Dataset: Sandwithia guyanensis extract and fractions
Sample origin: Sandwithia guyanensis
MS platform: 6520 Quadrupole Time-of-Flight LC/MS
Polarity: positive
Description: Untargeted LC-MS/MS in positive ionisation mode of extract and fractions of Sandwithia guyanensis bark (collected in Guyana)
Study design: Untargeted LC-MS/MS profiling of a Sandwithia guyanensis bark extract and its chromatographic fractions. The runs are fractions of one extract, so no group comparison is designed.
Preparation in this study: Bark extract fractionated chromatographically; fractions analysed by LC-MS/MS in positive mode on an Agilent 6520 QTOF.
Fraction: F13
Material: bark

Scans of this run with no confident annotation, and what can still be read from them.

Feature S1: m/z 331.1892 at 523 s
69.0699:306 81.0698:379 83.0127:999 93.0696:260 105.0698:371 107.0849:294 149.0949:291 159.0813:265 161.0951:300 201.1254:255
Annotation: Ion C20H27O4+, likely [M+H]+ of C20H26O4; structure open.
Peak formulas, by exact mass: 69.0699: C5H9+; 81.0698: C6H9+; 83.0127: C4H3O2+; 93.0696: C7H9+; 105.0698: C8H9+; 107.0849: C8H11+; 159.0813: C11H11O+

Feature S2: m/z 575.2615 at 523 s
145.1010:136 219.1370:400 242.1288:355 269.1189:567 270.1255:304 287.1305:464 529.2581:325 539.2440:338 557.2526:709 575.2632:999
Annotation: Ion formula probably C34H39O8+. A better scan would help confirm this.
Peak formulas, by exact mass: 145.1010: C11H13+; 219.1370: C14H19O2+; 270.1255: C17H18O3+•; 529.2581: C33H37O6+ (loss of CH2O2); 539.2440: C34H35O6+ (loss of 2 H2O); 557.2526: C34H37O7+ (loss of H2O); 575.2632: C34H39O8+ precursor

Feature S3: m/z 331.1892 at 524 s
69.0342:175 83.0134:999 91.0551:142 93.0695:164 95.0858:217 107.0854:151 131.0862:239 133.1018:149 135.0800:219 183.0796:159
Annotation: Ion C20H27O4+, likely [M+H]+ of C20H26O4; structure open.
Peak formulas, by exact mass: 69.0342: C4H5O+; 83.0134: C4H3O2+; 91.0551: C7H7+; 93.0695: C7H9+; 95.0858: C7H11+; 107.0854: C8H11+; 131.0862: C10H11+; 133.1018: C10H13+; 135.0800: C9H11O+; 183.0796: C13H11O+

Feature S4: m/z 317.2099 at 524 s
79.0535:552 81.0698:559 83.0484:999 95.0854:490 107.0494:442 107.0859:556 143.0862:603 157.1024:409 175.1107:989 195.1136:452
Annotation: Ion C20H29O3+, likely [M+H]+ of C20H28O3; structure open.
Peak formulas, by exact mass: 79.0535: C6H7+; 81.0698: C6H9+; 83.0484: C5H7O+; 95.0854: C7H11+; 107.0494: C7H7O+; 107.0859: C8H11+; 143.0862: C11H11+

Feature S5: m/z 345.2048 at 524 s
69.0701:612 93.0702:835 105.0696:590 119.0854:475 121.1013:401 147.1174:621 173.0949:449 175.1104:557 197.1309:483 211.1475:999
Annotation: Ion C21H29O4+, likely [M+H]+ of C21H28O4; structure open.
Peak formulas, by exact mass: 69.0701: C5H9+; 93.0702: C7H9+; 105.0696: C8H9+; 119.0854: C9H11+; 121.1013: C9H13+; 147.1174: C11H15+; 211.1475: C16H19+

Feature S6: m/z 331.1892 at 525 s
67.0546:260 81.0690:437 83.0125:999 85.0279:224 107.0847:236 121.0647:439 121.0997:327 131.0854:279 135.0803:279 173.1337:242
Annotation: Ion C20H27O4+, likely [M+H]+ of C20H26O4; structure open.
Peak formulas, by exact mass: 67.0546: C5H7+; 81.0690: C6H9+; 83.0125: C4H3O2+; 85.0279: C4H5O2+; 107.0847: C8H11+; 121.0647: C8H9O+; 131.0854: C10H11+; 135.0803: C9H11O+

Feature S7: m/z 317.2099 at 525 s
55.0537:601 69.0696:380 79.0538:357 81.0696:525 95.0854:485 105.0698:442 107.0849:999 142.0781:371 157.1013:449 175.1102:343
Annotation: Ion C20H29O3+, likely [M+H]+ of C20H28O3; structure open.
Peak formulas, by exact mass: 55.0537: C4H7+; 69.0696: C5H9+; 79.0538: C6H7+; 81.0696: C6H9+; 95.0854: C7H11+; 105.0698: C8H9+; 107.0849: C8H11+; 142.0781: C11H10+•; 157.1013: C12H13+

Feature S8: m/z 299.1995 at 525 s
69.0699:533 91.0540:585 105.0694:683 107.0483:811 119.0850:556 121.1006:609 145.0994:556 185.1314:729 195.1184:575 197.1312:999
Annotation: Ion formula C20H27O2+; adduct and structure open.

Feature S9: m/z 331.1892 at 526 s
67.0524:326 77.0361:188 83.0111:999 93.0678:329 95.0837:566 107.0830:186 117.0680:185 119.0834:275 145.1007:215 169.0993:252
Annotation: Ion formula C20H27O4+; adduct and structure open. A better scan would help confirm this. Much of the strong signal is not assigned to this ion.

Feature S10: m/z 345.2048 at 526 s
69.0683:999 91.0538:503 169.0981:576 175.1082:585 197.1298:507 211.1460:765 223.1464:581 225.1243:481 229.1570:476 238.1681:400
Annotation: Ion formula C21H29O4+; adduct and structure open. A better scan would help confirm this. Much of the strong signal is not assigned to this ion.

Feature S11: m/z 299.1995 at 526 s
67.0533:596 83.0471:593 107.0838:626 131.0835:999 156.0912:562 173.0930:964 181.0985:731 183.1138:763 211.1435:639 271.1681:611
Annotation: Ion formula probably C20H27O2+. Much of the strong signal is not assigned to this ion.

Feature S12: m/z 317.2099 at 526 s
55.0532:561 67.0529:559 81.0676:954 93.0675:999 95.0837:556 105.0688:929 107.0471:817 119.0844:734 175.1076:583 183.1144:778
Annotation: Ion formula C20H29O3+; adduct and structure open. Much of the strong signal is not assigned to this ion.

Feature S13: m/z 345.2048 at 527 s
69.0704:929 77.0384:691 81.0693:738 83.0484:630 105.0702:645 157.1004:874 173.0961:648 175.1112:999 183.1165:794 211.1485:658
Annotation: Ion C21H29O4+, likely [M+H]+ of C21H28O4; structure open.
Peak formulas, by exact mass: 69.0704: C5H9+; 77.0384: C6H5+; 81.0693: C6H9+; 83.0484: C5H7O+; 105.0702: C8H9+; 157.1004: C12H13+; 173.0961: C12H13O+; 175.1112: C12H15O+; 183.1165: C14H15+; 211.1485: C16H19+

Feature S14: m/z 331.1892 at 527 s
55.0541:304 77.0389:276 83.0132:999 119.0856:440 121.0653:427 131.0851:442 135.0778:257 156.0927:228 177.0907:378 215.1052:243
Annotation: Ion C20H27O4+, likely [M+H]+ of C20H26O4; structure open.
Peak formulas, by exact mass: 55.0541: C4H7+; 77.0389: C6H5+; 83.0132: C4H3O2+; 119.0856: C9H11+; 121.0653: C8H9O+; 131.0851: C10H11+; 156.0927: C12H12+•; 177.0907: C11H13O2+

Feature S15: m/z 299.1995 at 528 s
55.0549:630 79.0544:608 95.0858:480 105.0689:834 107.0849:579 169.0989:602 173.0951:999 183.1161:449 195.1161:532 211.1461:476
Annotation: Ion formula C20H27O2+; adduct and structure open.

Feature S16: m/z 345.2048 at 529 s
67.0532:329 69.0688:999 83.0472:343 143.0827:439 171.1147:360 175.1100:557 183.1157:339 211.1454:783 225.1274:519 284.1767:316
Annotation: Ion formula probably C21H29O4+. Much of the strong signal is not assigned to this ion.

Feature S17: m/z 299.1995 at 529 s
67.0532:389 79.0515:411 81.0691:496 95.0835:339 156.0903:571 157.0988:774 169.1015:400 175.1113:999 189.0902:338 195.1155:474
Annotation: Ion formula probably C20H27O2+. Much of the strong signal is not assigned to this ion.

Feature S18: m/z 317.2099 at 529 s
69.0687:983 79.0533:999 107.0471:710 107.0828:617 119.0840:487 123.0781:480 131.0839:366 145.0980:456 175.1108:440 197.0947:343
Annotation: Ion formula C20H29O3+; adduct and structure open. Much of the strong signal is not assigned to this ion.

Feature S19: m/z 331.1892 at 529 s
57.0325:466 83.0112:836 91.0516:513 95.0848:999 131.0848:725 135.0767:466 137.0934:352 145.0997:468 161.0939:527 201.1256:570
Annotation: Ion C20H27O4+, likely [M+H]+ of C20H26O4; structure open. Much of the strong signal is not assigned to this ion.

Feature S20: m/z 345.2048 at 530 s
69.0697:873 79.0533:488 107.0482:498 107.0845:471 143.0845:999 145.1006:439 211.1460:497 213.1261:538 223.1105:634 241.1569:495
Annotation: Ion formula probably C21H29O4+.

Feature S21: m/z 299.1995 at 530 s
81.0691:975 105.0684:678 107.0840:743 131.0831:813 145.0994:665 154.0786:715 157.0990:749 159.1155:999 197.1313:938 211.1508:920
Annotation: Ion formula C20H27O2+; adduct and structure open.

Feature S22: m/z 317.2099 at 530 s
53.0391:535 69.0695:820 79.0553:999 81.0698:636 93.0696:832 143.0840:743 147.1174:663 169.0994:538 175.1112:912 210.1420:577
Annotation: Ion formula C20H29O3+; adduct and structure open.

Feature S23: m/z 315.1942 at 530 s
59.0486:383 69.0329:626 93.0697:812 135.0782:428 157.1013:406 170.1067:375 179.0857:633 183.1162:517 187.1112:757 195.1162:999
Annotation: Ion formula C20H27O3+; adduct and structure open.

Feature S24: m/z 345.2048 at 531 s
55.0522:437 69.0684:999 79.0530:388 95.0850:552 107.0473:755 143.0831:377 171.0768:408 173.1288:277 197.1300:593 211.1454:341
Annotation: Ion formula probably C21H29O4+. Much of the strong signal is not assigned to this ion.

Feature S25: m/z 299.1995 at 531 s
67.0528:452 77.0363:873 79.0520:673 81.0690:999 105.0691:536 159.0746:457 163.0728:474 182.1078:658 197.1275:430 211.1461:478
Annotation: Ion formula probably C20H27O2+. Much of the strong signal is not assigned to this ion.

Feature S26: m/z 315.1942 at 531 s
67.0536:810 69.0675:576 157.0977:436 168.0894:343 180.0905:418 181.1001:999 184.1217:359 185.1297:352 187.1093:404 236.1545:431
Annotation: Ion formula probably C20H27O3+. Much of the strong signal is not assigned to this ion.

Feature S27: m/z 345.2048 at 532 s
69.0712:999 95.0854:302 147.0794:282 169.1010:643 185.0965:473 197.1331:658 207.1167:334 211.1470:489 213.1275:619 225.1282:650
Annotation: Ion formula C21H29O4+; adduct and structure open.
Candidates for C21H28O4 [M+H]+, with the chance of each: 0.10 Neotussilagolactone, C=C1C(OC(=O)C=C(C)CC)C=C(C(C)C)C2C(=CC)C(=O)OCC12; 0.05 CCC(C)=CC(=O)OC1CC=C2Cc3occ(C)c3C(O)C2(C)C1C; 0.85 not listed
Peak formulas, by exact mass: 95.0854: C7H11+; 169.1010: C13H13+; 185.0965: C13H13O+; 197.1331: C15H17+; 213.1275: C15H17O+; 225.1282: C16H17O+

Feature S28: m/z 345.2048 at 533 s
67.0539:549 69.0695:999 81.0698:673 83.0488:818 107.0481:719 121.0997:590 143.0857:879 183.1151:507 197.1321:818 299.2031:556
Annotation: Ion formula C21H29O4+; adduct and structure open.

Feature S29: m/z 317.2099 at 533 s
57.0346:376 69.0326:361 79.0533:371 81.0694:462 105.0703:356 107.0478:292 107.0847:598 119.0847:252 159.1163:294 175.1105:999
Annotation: Ion C20H29O3+, likely [M+H]+ of C20H28O3; structure open.

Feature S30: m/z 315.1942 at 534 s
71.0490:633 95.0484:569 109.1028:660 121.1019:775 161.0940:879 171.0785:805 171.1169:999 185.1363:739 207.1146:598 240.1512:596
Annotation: Ion formula C20H27O3+; adduct and structure open.
